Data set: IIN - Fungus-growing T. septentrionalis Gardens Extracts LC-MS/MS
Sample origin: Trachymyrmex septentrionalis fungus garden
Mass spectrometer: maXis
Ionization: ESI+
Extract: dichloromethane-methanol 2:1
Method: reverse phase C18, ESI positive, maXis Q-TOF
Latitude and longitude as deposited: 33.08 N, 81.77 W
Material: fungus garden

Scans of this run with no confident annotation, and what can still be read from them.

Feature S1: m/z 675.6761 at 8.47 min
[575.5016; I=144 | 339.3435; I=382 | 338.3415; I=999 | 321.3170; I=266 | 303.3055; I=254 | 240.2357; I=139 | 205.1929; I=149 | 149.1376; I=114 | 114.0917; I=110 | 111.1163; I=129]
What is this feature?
Ion formula C44H87N2O2+; adduct and structure open. This scan alone may not settle the call.
Peaks:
m/z 338.3415 C22H44NO+
m/z 321.3170 C22H41O+
m/z 303.3055 C22H39+
m/z 114.0917 C6H12NO+
m/z 111.1163 C8H15+

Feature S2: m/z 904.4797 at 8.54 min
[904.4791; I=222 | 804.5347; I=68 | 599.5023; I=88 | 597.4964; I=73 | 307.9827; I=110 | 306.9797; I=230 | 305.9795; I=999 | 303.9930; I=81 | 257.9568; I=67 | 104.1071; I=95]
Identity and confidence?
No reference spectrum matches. No formula scored well. Fragments with one fitting formula: 104.1071 C5H14NO+.

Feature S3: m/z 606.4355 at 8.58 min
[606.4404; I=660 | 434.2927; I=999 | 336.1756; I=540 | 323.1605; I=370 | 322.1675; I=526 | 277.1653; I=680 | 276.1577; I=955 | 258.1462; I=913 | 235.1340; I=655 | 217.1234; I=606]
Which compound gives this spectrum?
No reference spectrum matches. No formula scored well.
